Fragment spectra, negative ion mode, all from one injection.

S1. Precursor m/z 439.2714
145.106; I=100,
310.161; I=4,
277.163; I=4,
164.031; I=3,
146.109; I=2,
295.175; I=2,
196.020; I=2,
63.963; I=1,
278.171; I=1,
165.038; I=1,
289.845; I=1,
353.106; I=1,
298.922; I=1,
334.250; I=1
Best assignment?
Ranked ion formulas (unconfirmed): C25H43O2S2- 0.53. The first would be C25H44O2S2 as [M-H]-. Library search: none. Collision energy 27.5.

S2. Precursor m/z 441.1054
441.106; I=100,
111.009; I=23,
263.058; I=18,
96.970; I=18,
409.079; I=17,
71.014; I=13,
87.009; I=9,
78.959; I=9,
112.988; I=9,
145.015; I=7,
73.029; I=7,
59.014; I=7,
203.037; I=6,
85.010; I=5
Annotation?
Mass differences fit CH4O to 409.079. Low-mass fragments fit 145.015 C5H5O5-, 111.009 C5H3O3-, 87.009 C3H3O3-, 73.029 C3H5O2-, 71.014 C3H3O2-, 59.014 C2H3O2-. No confident formula. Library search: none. Collision energy 27.5.

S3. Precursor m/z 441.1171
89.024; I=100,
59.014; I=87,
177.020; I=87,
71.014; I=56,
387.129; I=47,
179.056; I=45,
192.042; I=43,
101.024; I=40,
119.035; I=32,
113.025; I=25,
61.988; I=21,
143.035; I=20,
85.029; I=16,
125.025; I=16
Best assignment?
Ion formula probably C17H26ClO11-. Collision energy 27.5.
Peak assignments: 59.014 C2H3O2-; 71.014 C3H3O2-; 85.029 C4H5O2-; 89.024 C3H5O3-; 101.024 C4H5O3-; 113.025 C5H5O3-; 119.035 C4H7O4-; 125.025 C6H5O3-; 143.035 C6H7O4-; 177.020 C9H5O4-; 179.056 C6H11O6-; 192.042 C10H8O4-•; 387.129 C17H23O10- (H3ClO lost)

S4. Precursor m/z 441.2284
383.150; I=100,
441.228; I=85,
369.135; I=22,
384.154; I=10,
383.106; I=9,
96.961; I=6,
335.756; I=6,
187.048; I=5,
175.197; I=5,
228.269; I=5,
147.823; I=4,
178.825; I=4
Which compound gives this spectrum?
Ion formula probably C26H33O6-. Collision energy 27.5.
Possible structures for C26H34O6 [M-H]- (probability): CC(C)CC(=O)c1c(O)cc(O)c2c1OC1=C(C(=O)C(C)(C)C(=O)C1(C)C)C2CC(C)C, p=19%; CCC(C)C(=O)c1c(O)cc(O)c2c1OC1=C(C(=O)C(C)(C)C(=O)C1(C)C)C2CC(C)C, p=5%; not listed, p=76%
Peak assignments: 369.135 C21H21O6- (C5H12 lost); 383.150 C22H23O6- (C4H10 lost); 441.228 precursor

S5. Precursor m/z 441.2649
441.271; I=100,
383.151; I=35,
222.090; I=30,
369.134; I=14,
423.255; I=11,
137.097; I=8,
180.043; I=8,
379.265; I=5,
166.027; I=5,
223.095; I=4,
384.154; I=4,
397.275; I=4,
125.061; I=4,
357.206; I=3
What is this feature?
Mass differences fit H2O to 423.255, CO2 to 397.275. Low-mass fragments fit 137.097 C9H13O-, 125.061 C7H9O2-. No confident formula. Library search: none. Collision energy 27.5.

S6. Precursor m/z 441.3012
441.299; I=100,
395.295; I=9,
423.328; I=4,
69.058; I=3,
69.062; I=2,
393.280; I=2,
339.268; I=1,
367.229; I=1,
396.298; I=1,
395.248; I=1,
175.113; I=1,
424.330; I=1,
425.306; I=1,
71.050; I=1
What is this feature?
Composition C28H41O4-; not identified further. Collision energy 27.5.

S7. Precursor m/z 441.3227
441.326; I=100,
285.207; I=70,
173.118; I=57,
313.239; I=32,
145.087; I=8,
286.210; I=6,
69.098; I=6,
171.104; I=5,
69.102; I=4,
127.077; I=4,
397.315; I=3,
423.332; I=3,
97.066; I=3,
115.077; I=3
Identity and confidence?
Ranked ion formulas (unconfirmed): C25H45O6- 0.70. Assuming C25H45O6-: fragment formulas: 313.239 C18H33O4-, 285.207 C16H29O4-, 173.118 C9H17O3-, 171.104 C9H15O3-, 145.087 C7H13O3-, 127.077 C7H11O2-, 115.077 C6H11O2-, 97.066 C6H9O-. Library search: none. Collision energy 27.5.

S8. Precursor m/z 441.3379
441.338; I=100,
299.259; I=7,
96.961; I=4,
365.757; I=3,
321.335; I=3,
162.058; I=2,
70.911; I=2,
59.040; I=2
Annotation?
Ion formula probably C29H45O3-. Collision energy 27.5.

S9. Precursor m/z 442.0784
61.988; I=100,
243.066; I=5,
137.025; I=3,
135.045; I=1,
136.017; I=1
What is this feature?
Ranked ion formulas (unconfirmed): C21H16NO10- 0.74; C13H22N3O10P2- 0.16. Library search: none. Collision energy 27.5.

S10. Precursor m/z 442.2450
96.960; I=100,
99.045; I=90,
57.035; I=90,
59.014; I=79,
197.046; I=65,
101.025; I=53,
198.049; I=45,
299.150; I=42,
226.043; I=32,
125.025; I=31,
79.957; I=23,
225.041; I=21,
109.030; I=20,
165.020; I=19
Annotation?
Low-mass fragments fit 125.025 C6H5O3-, 109.030 C6H5O2-, 101.025 C4H5O3-, 99.045 C5H7O2-, 59.014 C2H3O2-, 57.035 C3H5O-. No confident formula. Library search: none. Collision energy 27.5.

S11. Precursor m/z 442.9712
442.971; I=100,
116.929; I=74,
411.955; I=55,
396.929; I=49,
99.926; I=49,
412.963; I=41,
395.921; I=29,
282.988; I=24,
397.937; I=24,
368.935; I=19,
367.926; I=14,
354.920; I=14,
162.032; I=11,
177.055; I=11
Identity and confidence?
Reads as inorganic or metal-containing ion. Collision energy 27.5.

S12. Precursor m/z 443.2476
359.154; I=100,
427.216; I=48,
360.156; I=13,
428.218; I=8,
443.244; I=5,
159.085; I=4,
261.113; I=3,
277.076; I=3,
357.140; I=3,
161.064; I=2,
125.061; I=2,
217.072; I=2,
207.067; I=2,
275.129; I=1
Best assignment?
Ranked ion formulas (unconfirmed): C23H39O6S- 0.89. The first would be C23H40O6S as [M-H]-. Assuming C23H39O6S-: assigned ions: 427.216 C22H35O6S-, 359.154 C17H27O6S-, 159.085 C8H15OS-. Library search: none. Collision energy 27.5.

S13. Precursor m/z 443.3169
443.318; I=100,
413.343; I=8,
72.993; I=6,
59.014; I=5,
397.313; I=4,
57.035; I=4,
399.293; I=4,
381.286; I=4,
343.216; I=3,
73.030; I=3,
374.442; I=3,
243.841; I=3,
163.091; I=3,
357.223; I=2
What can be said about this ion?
Ion formula probably C28H43O4-. Collision energy 27.5.

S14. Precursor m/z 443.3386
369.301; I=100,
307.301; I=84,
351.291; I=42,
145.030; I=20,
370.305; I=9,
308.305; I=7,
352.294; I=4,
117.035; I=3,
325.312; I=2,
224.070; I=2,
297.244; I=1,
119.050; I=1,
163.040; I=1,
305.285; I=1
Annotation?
Ranked ion formulas (unconfirmed): C25H47O6- 0.72. Assuming C25H47O6-: peaks explained: 369.301 C22H41O4-, 351.291 C22H39O3-, 307.301 C21H39O-, 145.030 C9H5O2-. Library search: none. Collision energy 27.5.

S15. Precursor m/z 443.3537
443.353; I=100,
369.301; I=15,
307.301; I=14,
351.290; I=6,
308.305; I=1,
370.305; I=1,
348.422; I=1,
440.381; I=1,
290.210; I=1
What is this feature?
Ion formula probably C29H47O3-. Collision energy 27.5.
Peak assignments: 307.301 C21H39O- (C8H8O2 lost); 351.290 C22H39O3- (C7H8 lost); 443.353 precursor

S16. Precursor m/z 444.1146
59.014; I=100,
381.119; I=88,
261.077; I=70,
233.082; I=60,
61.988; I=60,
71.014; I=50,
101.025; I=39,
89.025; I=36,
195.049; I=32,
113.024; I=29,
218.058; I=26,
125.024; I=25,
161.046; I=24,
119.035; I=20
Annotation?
Ion formula probably C18H22NO12-. Collision energy 27.5.
Peak assignments: 59.014 C2H3O2-; 71.014 C3H3O2-; 89.025 C3H5O3-; 101.025 C4H5O3-; 113.024 C5H5O3-; 119.035 C4H7O4-; 125.024 C6H5O3-; 161.046 C6H9O5-; 218.058 C12H10O4-•; 233.082 C13H13O4-; 261.077 C14H13O5- (C4H9NO7 lost)

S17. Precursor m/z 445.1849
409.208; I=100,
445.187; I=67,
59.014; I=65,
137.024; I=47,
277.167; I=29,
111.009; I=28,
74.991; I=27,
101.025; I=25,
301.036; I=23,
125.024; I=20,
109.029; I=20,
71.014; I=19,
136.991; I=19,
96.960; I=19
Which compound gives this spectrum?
Mass differences fit HCl to 409.208. Low-mass fragments fit 111.009 C5H3O3-, 109.029 C6H5O2-, 101.025 C4H5O3-, 71.014 C3H3O2-, 59.014 C2H3O2-. No confident formula. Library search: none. Collision energy 27.5.

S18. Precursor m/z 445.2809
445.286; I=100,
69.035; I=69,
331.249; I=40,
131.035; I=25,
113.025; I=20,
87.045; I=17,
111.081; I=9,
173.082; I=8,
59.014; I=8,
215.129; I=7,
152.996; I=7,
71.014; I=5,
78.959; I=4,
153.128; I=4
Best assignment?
Low-mass fragments fit 173.082 C8H13O4-, 131.035 C5H7O4-, 113.025 C5H5O3-, 111.081 C7H11O-, 87.045 C4H7O2-, 71.014 C3H3O2-, 69.035 C4H5O-, 59.014 C2H3O2-. Possible markers: 113.025 (hexuronic acid or hexose fragment). No confident formula. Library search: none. Collision energy 27.5.

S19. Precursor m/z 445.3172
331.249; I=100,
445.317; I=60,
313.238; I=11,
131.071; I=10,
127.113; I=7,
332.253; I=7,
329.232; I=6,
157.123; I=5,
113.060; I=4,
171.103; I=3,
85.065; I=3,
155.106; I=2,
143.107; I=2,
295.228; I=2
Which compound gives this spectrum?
Ion formula probably C24H45O7-. Collision energy 27.5.
Peak assignments: 127.113 C8H15O-; 131.071 C6H11O3-; 157.123 C9H17O2-; 313.238 C18H33O4- (C6H12O3 lost); 331.249 C18H35O5- (C6H10O2 lost); 445.317 precursor

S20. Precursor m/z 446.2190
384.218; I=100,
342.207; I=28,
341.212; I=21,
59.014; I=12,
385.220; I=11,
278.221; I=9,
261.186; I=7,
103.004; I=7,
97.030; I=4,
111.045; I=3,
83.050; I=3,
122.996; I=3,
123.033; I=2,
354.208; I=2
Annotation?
Ion formula probably C24H32NO7-. Collision energy 27.5.
Peak assignments: 59.014 C2H3O2-; 97.030 C5H5O2-; 103.004 C3H3O4-; 261.186 C17H25O2- (C7H7NO5 lost); 341.212 C22H29O3- (C2H3NO4 lost); 342.207 C21H28NO3- (C3H4O4 lost); 384.218 C23H30NO4- (CH2O3 lost)

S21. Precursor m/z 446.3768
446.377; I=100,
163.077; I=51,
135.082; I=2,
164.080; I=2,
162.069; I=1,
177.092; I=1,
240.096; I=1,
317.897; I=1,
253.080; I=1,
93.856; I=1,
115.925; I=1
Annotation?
Ranked ion formulas (unconfirmed): C25H53NO3P- 0.22; C27H48N3O2- 0.09. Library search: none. Collision energy 27.5.

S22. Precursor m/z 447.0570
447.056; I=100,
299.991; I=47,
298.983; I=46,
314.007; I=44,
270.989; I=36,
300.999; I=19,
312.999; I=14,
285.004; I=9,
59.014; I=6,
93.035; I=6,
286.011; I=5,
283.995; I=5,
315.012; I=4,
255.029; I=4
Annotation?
Tentatively COc1c(OC2OCC(O)C(O)C2O)cc2c(=O)oc3c(O)c(O)cc4c(=O)oc1c2c34 or a related isomer (C20H16O12, [M-H]-). Collision energy 27.5.
Peak assignments: 59.014 C2H3O2-; 93.035 C6H5O-; 447.056 precursor

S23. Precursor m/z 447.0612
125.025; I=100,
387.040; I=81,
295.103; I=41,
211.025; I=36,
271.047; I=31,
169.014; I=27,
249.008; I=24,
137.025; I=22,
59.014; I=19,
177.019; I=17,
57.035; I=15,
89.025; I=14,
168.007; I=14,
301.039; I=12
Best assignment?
Mass differences fit C2H4O2 to 387.040. Low-mass fragments fit 125.025 C6H5O3-, 89.025 C3H5O3-, 59.014 C2H3O2-, 57.035 C3H5O-. Ranked ion formulas (unconfirmed): C18H15N4O8S- 0.47. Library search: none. Collision energy 27.5.

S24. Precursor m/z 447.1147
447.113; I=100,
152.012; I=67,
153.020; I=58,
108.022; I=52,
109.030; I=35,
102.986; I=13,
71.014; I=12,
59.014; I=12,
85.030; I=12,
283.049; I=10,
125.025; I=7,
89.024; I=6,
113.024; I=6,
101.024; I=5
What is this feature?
Tentatively O=C(O)c1cc(OC2OC(CO)C(O)C(O)C2OC2OCC(O)(CO)C2O)ccc1O or a related isomer (C18H24O13, [M-H]-). Class: Organooxygen compounds. Collision energy 27.5.
Possible structures for C18H24O13 [M-H]- (probability): O=C(O)c1cc(OC2OC(CO)C(O)C(O)C2OC2OCC(O)(CO)C2O)ccc1O, p=60%; not listed, p=40%
Peak assignments: 59.014 C2H3O2-; 71.014 C3H3O2-; 85.030 C4H5O2-; 89.024 C3H5O3-; 101.024 C4H5O3-; 108.022 C6H4O2-•; 109.030 C6H5O2-; 113.024 C5H5O3-; 125.025 C6H5O3-; 152.012 C7H4O4-•; 153.020 C7H5O4-; 447.113 precursor

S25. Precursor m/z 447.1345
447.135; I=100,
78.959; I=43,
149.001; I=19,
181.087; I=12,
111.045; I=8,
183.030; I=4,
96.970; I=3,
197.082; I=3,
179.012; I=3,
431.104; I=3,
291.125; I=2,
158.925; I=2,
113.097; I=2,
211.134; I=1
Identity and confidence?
Ion formula probably C19H29O8P2-. Collision energy 27.5.
Possible structures for C19H30O8P2 [M-H]- (probability): CC(C)(C)c1ccc(OP2(=O)OCC3(COP(=O)(O)OC3)CO2)c(C(C)(C)C)c1, p=47%; not listed, p=53%
Peak assignments: 78.959 O3P-; 96.970 H2O4P-; 111.045 C6H7O2-; 149.001 C4H6O4P-; 179.012 C5H8O5P-; 181.087 C10H13O3-; 183.030 C8H7O5-; 197.082 C10H13O4-; 291.125 C16H19O5- (C3H10O3P2 lost); 431.104 C18H25O8P2- (CH4 lost); 447.135 precursor

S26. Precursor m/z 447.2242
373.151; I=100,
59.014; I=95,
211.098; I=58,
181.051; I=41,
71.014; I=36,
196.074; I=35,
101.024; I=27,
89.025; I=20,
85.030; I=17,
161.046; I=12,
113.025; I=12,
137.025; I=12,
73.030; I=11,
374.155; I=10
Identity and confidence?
Ion formula probably C21H35O10-. Collision energy 27.5.
Possible structures for C21H36O10 [M-H]- (probability): Atractyloside A, CC(C)(OC1OC(CO)C(O)C(O)C1O)C1CCC(O)(CO)C2CC(=O)C(C)(O)C2C1, p=32%; not listed, p=68%
Peak assignments: 59.014 C2H3O2-; 71.014 C3H3O2-; 73.030 C3H5O2-; 85.030 C4H5O2-; 89.025 C3H5O3-; 101.024 C4H5O3-; 113.025 C5H5O3-; 137.025 C7H5O3-; 161.046 C6H9O5-; 181.051 C9H9O4-; 196.074 C10H12O4-•; 211.098 C11H15O4-; 373.151 C17H25O9- (C4H10O lost)

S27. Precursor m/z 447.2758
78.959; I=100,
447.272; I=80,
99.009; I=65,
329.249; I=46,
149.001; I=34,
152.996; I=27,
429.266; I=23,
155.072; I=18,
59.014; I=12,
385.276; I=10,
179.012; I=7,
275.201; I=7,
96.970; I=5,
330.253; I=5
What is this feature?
Ion formula probably C26H39O6-. Collision energy 27.5.
Peak assignments: 59.014 C2H3O2-; 99.009 C4H3O3-; 155.072 C8H11O3-; 329.249 C22H33O2- (C4H6O4 lost); 385.276 C25H37O3- (CH2O3 lost); 429.266 C26H37O5- (H2O lost); 447.272 precursor

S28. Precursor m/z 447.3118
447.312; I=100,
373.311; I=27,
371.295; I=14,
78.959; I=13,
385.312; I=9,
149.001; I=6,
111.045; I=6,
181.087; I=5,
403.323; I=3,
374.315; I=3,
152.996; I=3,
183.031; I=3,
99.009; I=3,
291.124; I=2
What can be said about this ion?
Ion formula probably C27H43O5-. Collision energy 27.5.
Peak assignments: 99.009 C4H3O3-; 111.045 C6H7O2-; 181.087 C10H13O3-; 183.031 C8H7O5-; 291.124 C16H19O5- (C11H24 lost); 371.295 C25H39O2- (C2H4O3 lost); 373.311 C25H41O2- (C2H2O3 lost); 385.312 C26H41O2- (CH2O3 lost); 403.323 C26H43O3- (CO2 lost); 447.312 precursor

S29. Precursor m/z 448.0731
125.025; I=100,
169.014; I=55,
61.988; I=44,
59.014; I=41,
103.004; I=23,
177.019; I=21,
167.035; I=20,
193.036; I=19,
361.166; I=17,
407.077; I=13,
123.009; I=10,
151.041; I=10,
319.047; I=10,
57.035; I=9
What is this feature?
Ranked ion formulas (unconfirmed): C16H18NO14- 0.87. Assuming C16H18NO14-: main product ions: 319.047 C15H11O8-, 193.036 C6H9O7-, 177.019 C9H5O4-, 169.014 C7H5O5-, 167.035 C8H7O4-, 151.041 C8H7O3-, 125.025 C6H5O3-, 103.004 C3H3O4-, 59.014 C2H3O2-, 57.035 C3H5O-. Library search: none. Collision energy 27.5.

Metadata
Organism listed for the study: Callistemon rigidus
Mass spectrometer: Q Exactive
Study: Reference metabolome of Callistemon rigidus, several tissues, redundant spectra removed
